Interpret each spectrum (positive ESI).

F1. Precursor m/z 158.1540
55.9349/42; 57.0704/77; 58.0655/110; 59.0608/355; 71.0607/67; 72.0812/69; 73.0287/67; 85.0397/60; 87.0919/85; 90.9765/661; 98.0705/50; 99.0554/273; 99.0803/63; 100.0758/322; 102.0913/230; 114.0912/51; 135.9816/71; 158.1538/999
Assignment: Tentative composition C9H20NO+. Observed at 5.6 min.

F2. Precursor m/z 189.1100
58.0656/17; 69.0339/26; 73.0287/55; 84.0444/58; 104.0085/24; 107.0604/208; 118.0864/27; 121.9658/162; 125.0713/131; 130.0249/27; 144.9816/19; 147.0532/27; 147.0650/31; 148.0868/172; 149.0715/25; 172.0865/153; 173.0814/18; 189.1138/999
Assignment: Low-mass fragments fit 118.0864 C5H12NO2+, 107.0604 C6H7N2+, 58.0656 C3H8N+. Formula: undetermined. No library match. Observed at 5.6 min.

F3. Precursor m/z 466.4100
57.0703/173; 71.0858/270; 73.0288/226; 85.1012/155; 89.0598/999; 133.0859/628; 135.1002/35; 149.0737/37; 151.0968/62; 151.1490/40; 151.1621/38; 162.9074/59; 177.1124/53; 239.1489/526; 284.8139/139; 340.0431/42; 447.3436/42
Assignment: Tentatively CCCCCCCCCCCCCCCOCCOCCOCCOCCOCCO or a related isomer (C25H52O6, [M+NH4]+). Likely class: Organooxygen compounds. (p = 0.57). Observed at 5.7 min.
Chance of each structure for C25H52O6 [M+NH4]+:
CCCCCCCCCCCCCCCOCCOCCOCCOCCOCCO (0.57)
something else (0.43)
Peak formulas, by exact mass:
57.0703 = C4H9+
71.0858 = C5H11+
73.0288 = C3H5O2+
85.1012 = C6H13+
151.0968 = C6H15O4+
151.1490 = C11H19+
239.1489 = C10H23O6+

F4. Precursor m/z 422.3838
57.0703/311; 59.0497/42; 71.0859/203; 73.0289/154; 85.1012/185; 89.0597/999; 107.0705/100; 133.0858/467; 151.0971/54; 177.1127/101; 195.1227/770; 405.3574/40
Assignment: Likely 2-[2-[2-(2-pentadecoxyethoxy)ethoxy]ethoxy]ethanol, CCCCCCCCCCCCCCCOCCOCCOCCOCCO or a close isomer (C23H48O5, [M+NH4]+). Likely class: Organooxygen compounds. (p = 0.70). Observed at 5.7 min.
Chance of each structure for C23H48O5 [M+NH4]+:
2-[2-[2-(2-pentadecoxyethoxy)ethoxy]ethoxy]ethanol, CCCCCCCCCCCCCCCOCCOCCOCCOCCO (0.70)
something else (0.30)
Peak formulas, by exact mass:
57.0703 = C4H9+
59.0497 = C3H7O+
71.0859 = C5H11+
73.0289 = C3H5O2+
85.1012 = C6H13+
107.0705 = C4H11O3+
151.0971 = C6H15O4+
195.1227 = C8H19O5+
405.3574 = C23H49O5+ (NH3 lost)

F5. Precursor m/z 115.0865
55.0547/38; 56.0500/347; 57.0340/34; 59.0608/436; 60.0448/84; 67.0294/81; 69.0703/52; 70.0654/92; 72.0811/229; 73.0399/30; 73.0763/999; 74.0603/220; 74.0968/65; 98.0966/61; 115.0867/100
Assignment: Likely formula C5H10N2O ([M+H]+, ion C5H11N2O+). (p = 0.89). Observed at 5.7 min.
Chance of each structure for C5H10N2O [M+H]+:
N-(1-aminopropylidene)acetamide, CCC(N)=NC(C)=O (0.06)
N-ethanimidoyl-N-methylacetamide, CC(=N)N(C)C(C)=O (0.05)
something else (0.89)
Peak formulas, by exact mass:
56.0500 = C3H6N+ (C2H5NO lost)
59.0608 = C2H7N2+ (C3H4O lost)
60.0448 = C2H6NO+ (C3H5N lost)
67.0294 = C3H3N2+ (C2H8O lost)
70.0654 = C4H8N+ (CH3NO lost)
72.0811 = C4H10N+ (HNCO lost)
73.0763 = C3H9N2+ (C2H2O lost)
74.0603 = C3H8NO+ (C2H3N lost)
115.0867 = precursor

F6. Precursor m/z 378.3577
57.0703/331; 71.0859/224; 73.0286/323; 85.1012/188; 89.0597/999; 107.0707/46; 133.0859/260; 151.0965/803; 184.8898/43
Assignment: Likely 2-[2-(2-pentadecoxyethoxy)ethoxy]ethanol, CCCCCCCCCCCCCCCOCCOCCOCCO or a close isomer (C21H44O4, [M+NH4]+). Likely class: Organooxygen compounds. (p = 0.70). Observed at 5.7 min.
Chance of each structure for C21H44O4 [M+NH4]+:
2-[2-(2-pentadecoxyethoxy)ethoxy]ethanol, CCCCCCCCCCCCCCCOCCOCCOCCO (0.70)
something else (0.30)
Peak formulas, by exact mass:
57.0703 = C4H9+
71.0859 = C5H11+
73.0286 = C3H5O2+
85.1012 = C6H13+
107.0707 = C4H11O3+
151.0965 = C6H15O4+

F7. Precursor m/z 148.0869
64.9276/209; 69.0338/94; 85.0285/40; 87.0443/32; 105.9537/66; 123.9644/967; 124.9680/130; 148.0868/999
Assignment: Ion formula C8H10N3+; adduct and structure open. This scan alone may not settle the call. Much of the strong signal is not assigned to this ion. Observed at 5.7 min.

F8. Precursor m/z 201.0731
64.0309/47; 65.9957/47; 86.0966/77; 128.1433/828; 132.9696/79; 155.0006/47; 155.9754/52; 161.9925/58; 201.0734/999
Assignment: Likely inorganic or metal-containing ion. This scan alone may not settle the call. (p = 0.78). Observed at 5.7 min.

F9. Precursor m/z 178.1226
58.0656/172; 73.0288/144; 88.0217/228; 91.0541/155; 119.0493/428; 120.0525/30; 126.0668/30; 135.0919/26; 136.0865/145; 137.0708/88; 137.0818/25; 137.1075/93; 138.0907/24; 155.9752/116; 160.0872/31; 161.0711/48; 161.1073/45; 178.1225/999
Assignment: Ion formula C11H16NO+; adduct and structure open. Observed at 5.7 min.

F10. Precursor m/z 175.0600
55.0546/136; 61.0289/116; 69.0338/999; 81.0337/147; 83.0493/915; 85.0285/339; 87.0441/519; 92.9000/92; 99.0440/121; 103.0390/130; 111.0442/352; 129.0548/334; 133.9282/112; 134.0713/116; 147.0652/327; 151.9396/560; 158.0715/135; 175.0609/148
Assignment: Likely formula C7H10O5 ([M+H]+, ion C7H11O5+). (p = 0.73). Observed at 5.7 min.
Chance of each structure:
O=COC1COC2C(O)COC12 as [M+H]+ (0.41)
[2-(3,4-dihydroxyoxolan-2-yl)-2-hydroxyethyl] formate, O=COCC(O)C1OCC(O)C1O as [M+H-H2O]+ (0.06)
3,5,10,11-tetraoxatricyclo[6.2.1.02,6]undecan-7-ol, OC1C2COC(O2)C2OCOC12 as [M+H]+ (0.06)
something else (0.47)
Peak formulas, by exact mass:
55.0546 = C4H7+
61.0289 = C2H5O2+
69.0338 = C4H5O+
81.0337 = C5H5O+ (C2H6O4 lost)
83.0493 = C5H7O+ (C2H4O4 lost)
85.0285 = C4H5O2+ (C3H6O3 lost)
87.0441 = C4H7O2+ (C3H4O3 lost)
99.0440 = C5H7O2+ (C2H4O3 lost)
103.0390 = C4H7O3+ (C3H4O2 lost)
111.0442 = C6H7O2+ (CH2O2 + H2O lost)
129.0548 = C6H9O3+ (CH2O2 lost)
147.0652 = C6H11O4+ (CO lost)
175.0609 = precursor

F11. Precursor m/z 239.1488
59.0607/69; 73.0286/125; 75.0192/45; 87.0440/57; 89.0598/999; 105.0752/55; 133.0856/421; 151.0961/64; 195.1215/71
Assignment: [M+H]+ of C10H22O6, probably pentaethylene glycol, OCCOCCOCCOCCOCCO. Likely class: Organooxygen compounds. (p = 0.86). Observed at 5.8 min.
Chance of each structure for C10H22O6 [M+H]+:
pentaethylene glycol, OCCOCCOCCOCCOCCO (0.86)
something else (0.14)
Peak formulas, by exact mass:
73.0286 = C3H5O2+
87.0440 = C4H7O2+
89.0598 = C4H9O2+ (*CCOCCO)
133.0856 = C6H13O3+ (*CCOCCOCCO)
151.0961 = C6H15O4+ (*OCCOCCOCCO)

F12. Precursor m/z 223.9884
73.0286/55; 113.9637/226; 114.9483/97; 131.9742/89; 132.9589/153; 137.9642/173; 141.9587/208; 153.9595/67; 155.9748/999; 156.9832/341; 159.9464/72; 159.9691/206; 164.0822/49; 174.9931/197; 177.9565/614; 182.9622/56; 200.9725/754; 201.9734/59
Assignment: Likely inorganic or metal-containing ion. (p = 0.80). Observed at 5.8 min.

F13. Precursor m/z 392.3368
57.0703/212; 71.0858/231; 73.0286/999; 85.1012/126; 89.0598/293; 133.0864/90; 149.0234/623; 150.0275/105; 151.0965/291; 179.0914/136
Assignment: Likely formula C21H42O5 ([M+NH4]+, ion C21H46NO5+). (p = 0.78). Observed at 5.8 min.
Chance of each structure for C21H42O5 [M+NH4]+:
CCCCCCCCCCCCCCOCCOCCOCCOC=O (in silico) (0.19)
something else (0.81)
Peak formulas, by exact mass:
57.0703 = C4H9+
71.0858 = C5H11+
73.0286 = C3H5O2+
85.1012 = C6H13+
151.0965 = C6H15O4+
179.0914 = C7H15O5+

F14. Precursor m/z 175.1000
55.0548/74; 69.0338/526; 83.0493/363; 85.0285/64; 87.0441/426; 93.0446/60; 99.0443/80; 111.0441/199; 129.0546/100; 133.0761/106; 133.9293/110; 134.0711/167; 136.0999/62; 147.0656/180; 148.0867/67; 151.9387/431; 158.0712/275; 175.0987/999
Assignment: Low-mass fragments fit 55.0548 C4H7+. Formula: undetermined. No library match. Observed at 5.8 min.

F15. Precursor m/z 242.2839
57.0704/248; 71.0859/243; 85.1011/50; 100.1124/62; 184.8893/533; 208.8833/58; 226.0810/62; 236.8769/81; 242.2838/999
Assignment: Ion formula C16H36N+; adduct and structure open. Observed at 5.8 min.

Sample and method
Instrument: Q Exactive
Study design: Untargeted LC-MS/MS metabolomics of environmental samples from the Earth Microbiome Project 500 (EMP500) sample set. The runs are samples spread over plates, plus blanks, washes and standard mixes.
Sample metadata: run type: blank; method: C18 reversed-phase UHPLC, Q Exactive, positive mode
Data set: EMP 500 Metabolomics
Tags: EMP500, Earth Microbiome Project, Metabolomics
